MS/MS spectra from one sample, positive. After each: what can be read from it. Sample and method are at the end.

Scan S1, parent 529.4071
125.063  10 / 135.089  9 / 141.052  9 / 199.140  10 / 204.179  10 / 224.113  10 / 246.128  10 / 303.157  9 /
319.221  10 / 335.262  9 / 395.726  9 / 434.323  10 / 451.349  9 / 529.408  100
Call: Best ion formula, uncertain: C28H58NaO7+. This ion alone may not settle the call. RT 8.3 min.

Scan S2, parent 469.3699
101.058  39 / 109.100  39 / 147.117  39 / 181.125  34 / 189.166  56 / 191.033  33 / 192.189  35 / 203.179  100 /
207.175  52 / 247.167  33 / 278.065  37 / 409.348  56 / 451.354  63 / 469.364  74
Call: Best ion formula, uncertain: C31H49O3+. Some main peaks are unassigned, so the spectrum may be mixed. RT 8.3 min.

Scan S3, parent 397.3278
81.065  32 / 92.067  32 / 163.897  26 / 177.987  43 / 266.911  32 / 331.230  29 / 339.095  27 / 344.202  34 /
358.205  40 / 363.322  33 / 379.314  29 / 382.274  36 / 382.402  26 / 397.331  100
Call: Best ion formula, uncertain: C22H46NaO4+. This ion alone may not settle the call. Some main peaks are unassigned, so the spectrum may be mixed. RT 8.4 min.

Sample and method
Organism listed for the study: Homo sapiens
Instrument: maXis
Preparation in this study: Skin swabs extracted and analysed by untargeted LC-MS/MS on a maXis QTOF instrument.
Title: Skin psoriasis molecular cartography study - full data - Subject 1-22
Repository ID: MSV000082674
